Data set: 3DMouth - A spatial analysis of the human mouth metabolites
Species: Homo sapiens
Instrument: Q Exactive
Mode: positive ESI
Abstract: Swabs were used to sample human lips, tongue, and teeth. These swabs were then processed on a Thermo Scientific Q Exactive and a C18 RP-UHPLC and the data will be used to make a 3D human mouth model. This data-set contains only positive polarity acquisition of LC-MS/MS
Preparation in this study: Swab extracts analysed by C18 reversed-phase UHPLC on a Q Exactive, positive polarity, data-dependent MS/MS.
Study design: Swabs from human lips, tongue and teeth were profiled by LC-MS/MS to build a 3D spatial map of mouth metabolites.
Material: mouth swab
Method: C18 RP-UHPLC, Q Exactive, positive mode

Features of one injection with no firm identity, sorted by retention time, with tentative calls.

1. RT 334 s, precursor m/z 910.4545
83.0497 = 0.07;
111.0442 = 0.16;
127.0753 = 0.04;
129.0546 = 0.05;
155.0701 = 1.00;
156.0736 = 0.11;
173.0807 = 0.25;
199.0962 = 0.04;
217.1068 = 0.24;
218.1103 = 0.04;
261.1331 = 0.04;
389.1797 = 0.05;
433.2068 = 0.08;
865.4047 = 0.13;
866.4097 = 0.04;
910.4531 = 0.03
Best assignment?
Small ions: 111.0442 C6H7O2+, 83.0497 C5H7O+.

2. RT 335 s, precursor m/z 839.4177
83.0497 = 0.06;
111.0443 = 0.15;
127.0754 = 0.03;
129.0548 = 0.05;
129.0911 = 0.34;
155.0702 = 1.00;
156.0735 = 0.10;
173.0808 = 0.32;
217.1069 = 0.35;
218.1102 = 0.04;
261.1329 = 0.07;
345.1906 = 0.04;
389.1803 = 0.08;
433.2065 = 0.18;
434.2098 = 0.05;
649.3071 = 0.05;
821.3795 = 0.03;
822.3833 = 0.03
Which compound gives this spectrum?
Small ions: 111.0443 C6H7O2+, 83.0497 C5H7O+.

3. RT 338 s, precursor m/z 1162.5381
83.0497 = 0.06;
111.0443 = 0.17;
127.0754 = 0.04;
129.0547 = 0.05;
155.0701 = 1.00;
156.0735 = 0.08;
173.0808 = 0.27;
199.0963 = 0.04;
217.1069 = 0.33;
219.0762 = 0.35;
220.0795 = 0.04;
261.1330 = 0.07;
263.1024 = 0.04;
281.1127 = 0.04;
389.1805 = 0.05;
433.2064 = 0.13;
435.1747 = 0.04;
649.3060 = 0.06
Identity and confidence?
Small ions: 111.0443 C6H7O2+, 83.0497 C5H7O+.

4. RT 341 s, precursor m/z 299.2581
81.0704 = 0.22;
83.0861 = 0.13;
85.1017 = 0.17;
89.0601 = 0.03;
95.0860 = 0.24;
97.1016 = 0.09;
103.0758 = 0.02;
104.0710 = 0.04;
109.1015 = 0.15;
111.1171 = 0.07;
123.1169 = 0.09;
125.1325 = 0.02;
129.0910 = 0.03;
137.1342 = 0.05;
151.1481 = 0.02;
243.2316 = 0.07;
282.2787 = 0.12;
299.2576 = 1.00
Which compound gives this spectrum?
Tentatively the lipid MG 15:0 (C18H36O4, [M+H-H2O]+). (p = 0.60).
Peak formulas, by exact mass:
m/z 81.0704 C6H9+
m/z 83.0861 C6H11+
m/z 85.1017 C6H13+
m/z 95.0860 C7H11+
m/z 97.1016 C7H13+
m/z 103.0758 C5H11O2+
m/z 109.1015 C8H13+
m/z 111.1171 C8H15+
m/z 123.1169 C9H15+
m/z 125.1325 C9H17+
m/z 129.0910 C7H13O2+
m/z 151.1481 C11H19+
m/z 243.2316 C15H31O2+ (C3H4O lost)
m/z 299.2576 precursor

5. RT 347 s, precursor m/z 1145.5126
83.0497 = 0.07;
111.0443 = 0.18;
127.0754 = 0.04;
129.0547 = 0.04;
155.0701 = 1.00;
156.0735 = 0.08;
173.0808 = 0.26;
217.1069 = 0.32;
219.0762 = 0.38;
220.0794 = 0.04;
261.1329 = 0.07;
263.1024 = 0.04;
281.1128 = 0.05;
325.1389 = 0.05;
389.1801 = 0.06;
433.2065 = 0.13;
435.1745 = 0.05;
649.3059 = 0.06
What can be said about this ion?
Small ions: 111.0443 C6H7O2+, 83.0497 C5H7O+.

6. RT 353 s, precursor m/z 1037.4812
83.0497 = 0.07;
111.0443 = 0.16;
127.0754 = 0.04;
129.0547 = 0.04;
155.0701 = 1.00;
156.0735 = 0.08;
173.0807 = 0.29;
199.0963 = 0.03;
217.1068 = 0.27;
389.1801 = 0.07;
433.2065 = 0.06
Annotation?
Ion formula probably C48H77O24+. (p = 0.85).
Peak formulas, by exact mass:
m/z 83.0497 C5H7O+
m/z 111.0443 C6H7O2+
m/z 127.0754 C7H11O2+
m/z 129.0547 C6H9O3+
m/z 217.1068 C10H17O5+
m/z 389.1801 C18H29O9+
m/z 433.2065 C20H33O10+

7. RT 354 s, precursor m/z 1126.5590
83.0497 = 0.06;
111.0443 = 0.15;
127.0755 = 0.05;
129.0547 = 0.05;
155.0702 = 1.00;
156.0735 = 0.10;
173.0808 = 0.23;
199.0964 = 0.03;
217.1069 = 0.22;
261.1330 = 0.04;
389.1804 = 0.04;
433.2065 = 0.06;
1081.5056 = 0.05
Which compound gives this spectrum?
Small ions: 111.0443 C6H7O2+, 83.0497 C5H7O+.

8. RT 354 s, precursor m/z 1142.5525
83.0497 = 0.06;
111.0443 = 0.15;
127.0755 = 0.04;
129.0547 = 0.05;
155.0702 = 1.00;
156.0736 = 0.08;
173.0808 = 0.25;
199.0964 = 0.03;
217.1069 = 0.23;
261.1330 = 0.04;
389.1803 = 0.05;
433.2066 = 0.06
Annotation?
Small ions: 111.0443 C6H7O2+, 83.0497 C5H7O+.

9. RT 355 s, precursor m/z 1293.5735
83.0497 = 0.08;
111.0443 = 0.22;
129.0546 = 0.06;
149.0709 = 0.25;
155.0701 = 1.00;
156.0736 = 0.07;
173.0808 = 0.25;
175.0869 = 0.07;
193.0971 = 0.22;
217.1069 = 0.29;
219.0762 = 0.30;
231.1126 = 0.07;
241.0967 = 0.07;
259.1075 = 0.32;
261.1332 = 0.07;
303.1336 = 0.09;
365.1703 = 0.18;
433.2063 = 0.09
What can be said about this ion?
Small ions: 111.0443 C6H7O2+, 83.0497 C5H7O+.

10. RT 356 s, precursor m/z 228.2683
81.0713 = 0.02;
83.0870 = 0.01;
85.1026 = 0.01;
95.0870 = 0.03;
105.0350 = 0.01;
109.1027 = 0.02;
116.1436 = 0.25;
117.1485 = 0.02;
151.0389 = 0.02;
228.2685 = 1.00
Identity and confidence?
Composition C15H34N+; not identified further. This scan alone may not settle the call. (p = 0.98).
Peak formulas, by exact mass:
m/z 116.1436 C7H18N+
m/z 228.2685 precursor

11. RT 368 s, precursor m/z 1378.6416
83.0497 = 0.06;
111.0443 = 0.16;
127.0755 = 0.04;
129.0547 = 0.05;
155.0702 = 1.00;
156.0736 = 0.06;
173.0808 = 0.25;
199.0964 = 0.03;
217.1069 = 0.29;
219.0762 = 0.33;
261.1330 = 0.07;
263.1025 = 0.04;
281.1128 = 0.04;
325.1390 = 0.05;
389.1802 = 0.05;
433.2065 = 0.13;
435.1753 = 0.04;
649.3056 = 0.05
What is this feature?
Small ions: 111.0443 C6H7O2+, 83.0497 C5H7O+.

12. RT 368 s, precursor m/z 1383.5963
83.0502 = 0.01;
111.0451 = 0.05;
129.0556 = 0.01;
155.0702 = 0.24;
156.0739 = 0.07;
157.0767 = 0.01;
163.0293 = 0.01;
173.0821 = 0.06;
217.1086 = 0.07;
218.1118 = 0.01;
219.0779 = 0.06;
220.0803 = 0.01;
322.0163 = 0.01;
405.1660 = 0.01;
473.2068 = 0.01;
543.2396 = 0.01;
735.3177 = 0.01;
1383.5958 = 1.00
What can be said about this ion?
Small ions: 129.0556 C6H9O3+, 111.0451 C6H7O2+.

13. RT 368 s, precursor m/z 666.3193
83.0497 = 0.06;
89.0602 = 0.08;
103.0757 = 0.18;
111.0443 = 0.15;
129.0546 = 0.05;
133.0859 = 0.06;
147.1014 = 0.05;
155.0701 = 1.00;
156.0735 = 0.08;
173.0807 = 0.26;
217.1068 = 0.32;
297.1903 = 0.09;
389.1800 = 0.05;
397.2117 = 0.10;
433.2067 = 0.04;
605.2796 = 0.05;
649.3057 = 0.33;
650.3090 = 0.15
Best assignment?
Small ions: 111.0443 C6H7O2+, 103.0757 C5H11O2+, 89.0602 C4H9O2+, 83.0497 C5H7O+.

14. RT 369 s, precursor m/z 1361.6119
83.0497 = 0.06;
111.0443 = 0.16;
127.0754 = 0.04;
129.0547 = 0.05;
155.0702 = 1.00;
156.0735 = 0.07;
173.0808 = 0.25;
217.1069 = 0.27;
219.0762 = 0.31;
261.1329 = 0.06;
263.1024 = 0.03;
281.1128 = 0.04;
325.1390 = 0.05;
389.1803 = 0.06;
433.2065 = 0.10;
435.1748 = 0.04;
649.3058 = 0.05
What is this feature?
Small ions: 111.0443 C6H7O2+, 83.0497 C5H7O+.

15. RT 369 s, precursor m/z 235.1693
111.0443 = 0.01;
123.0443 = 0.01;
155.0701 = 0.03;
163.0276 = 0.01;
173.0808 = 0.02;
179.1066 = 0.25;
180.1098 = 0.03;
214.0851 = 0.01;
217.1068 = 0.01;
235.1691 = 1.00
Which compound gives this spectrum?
[M+H]+ of C15H22O2, probably 3,5-Ditert-butyl-4-hydroxybenzaldehyde, CC(C)(C)c1cc(C=O)cc(C(C)(C)C)c1O. (p = 0.89).
Peak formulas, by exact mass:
m/z 111.0443 C6H7O2+
m/z 123.0443 C7H7O2+
m/z 179.1066 C11H15O2+ from *c1cc(C=O)cc(C(C)(C)C)c1O
m/z 235.1691 precursor
Possible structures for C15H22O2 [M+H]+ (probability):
3,5-Ditert-butyl-4-hydroxybenzaldehyde, CC(C)(C)c1cc(C=O)cc(C(C)(C)C)c1O 0.89
3,5-Di-tert-butylsalicylaldehyde, CC(C)(C)c1cc(C=O)c(O)c(C(C)(C)C)c1 0.05
something else 0.06

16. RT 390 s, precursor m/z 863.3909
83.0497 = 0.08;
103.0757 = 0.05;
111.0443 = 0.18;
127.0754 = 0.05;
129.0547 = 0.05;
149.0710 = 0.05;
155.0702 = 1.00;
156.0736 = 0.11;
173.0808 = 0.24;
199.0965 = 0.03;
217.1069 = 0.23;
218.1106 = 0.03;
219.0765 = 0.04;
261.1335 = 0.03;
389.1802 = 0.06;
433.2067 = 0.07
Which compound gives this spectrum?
Small ions: 111.0443 C6H7O2+, 103.0757 C5H11O2+, 83.0497 C5H7O+.

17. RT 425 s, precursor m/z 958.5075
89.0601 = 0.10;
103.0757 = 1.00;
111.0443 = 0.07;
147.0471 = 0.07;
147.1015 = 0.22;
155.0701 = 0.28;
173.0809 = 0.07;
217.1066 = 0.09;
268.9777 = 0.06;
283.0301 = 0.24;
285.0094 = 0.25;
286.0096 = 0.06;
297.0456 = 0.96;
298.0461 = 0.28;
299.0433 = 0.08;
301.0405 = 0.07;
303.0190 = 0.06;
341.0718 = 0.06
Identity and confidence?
Small ions: 111.0443 C6H7O2+, 103.0757 C5H11O2+, 89.0601 C4H9O2+.

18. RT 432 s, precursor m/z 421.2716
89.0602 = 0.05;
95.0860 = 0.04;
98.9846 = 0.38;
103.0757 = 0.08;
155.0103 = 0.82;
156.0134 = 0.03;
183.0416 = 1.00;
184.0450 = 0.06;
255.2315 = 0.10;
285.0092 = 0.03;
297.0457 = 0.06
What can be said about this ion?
Ion formula probably C21H42O6P+. (p = 0.58).
Peak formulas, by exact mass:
m/z 95.0860 C7H11+
m/z 98.9846 H4O4P+
m/z 103.0757 C5H11O2+
m/z 155.0103 C3H8O5P+
m/z 183.0416 C5H12O5P+
m/z 255.2315 C16H31O2+

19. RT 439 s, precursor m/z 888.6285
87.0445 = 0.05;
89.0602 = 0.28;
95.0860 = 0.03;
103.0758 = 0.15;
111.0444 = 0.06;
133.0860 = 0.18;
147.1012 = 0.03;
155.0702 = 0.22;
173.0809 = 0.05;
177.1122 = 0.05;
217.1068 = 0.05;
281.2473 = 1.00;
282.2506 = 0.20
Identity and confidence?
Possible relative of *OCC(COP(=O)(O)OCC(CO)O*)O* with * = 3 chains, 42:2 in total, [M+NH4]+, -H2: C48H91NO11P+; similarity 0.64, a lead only. Small ions: 111.0444 C6H7O2+, 103.0758 C5H11O2+, 89.0602 C4H9O2+.

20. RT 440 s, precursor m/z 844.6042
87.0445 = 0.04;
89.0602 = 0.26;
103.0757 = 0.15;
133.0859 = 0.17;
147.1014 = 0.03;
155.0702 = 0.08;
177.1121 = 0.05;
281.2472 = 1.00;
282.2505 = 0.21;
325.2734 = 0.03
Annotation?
Ion formula probably C42H86NO15+. (p = 0.69).
Peak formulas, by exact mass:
m/z 89.0602 C4H9O2+
m/z 103.0757 C5H11O2+
m/z 133.0859 C6H13O3+
m/z 177.1121 C8H17O4+
m/z 281.2472 C18H33O2+
Possible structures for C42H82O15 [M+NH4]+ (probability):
CCCCCCC=CCCCCCCCC(=O)OCCOCCOCCOCCOCCOCCOCCOCCOCCOCCOCCOCCOCCO (in silico) 0.13
something else 0.87

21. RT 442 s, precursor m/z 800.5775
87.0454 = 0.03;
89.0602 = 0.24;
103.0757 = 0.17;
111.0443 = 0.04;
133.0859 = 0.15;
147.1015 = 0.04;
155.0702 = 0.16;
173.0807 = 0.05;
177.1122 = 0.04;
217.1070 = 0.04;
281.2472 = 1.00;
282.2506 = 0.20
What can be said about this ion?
Likely formula C40H78O14 ([M+NH4]+, ion C40H82NO14+). (p = 0.86).
Peak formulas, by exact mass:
m/z 89.0602 C4H9O2+
m/z 103.0757 C5H11O2+
m/z 111.0443 C6H7O2+
m/z 133.0859 C6H13O3+
m/z 217.1070 C10H17O5+
m/z 281.2472 C18H33O2+
Possible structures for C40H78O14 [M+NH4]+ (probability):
CCCCCCC=CCCCCCCCC(=O)OCCOCCOCCOCCOCCOCCOCCOCCOCCOCCOCCOCCO (in silico) 0.13
CCCCCCC(O)CC=CCCCCCCCC(=O)OCCOCCOCCOCCOCCOCCOCCOCCOCCOCCOCCO (in silico) 0.04
something else 0.83

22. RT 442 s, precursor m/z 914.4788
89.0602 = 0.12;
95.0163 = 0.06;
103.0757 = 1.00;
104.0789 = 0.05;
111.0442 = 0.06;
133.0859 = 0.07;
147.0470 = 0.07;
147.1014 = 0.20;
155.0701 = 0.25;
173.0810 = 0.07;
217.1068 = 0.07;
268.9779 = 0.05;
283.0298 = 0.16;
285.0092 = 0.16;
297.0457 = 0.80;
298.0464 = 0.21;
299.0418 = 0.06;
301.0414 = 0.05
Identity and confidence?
Small ions: 103.0757 C5H11O2+, 89.0602 C4H9O2+.

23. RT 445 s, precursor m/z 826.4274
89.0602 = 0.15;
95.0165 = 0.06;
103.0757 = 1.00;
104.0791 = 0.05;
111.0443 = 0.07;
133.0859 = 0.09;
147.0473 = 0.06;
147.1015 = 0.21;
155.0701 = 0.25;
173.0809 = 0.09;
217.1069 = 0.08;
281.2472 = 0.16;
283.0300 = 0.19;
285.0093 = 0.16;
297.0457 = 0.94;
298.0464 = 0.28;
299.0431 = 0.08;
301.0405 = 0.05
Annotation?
Small ions: 111.0443 C6H7O2+, 103.0757 C5H11O2+, 89.0602 C4H9O2+.

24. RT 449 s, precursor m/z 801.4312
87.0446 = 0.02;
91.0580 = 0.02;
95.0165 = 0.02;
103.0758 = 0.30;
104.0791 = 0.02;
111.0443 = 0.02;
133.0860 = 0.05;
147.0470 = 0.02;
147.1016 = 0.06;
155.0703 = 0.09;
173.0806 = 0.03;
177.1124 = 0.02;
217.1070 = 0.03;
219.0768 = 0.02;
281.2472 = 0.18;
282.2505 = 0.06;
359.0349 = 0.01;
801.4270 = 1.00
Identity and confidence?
Small ions: 111.0443 C6H7O2+, 103.0758 C5H11O2+, 87.0446 C4H7O2+.

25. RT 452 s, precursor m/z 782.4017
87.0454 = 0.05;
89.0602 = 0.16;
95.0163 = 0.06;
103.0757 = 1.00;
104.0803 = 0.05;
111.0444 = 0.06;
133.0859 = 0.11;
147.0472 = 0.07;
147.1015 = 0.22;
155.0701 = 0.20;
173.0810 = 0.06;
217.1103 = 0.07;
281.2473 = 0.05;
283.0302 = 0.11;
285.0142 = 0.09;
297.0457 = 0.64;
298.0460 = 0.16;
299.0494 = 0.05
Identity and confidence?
Small ions: 111.0444 C6H7O2+, 103.0757 C5H11O2+, 89.0602 C4H9O2+.
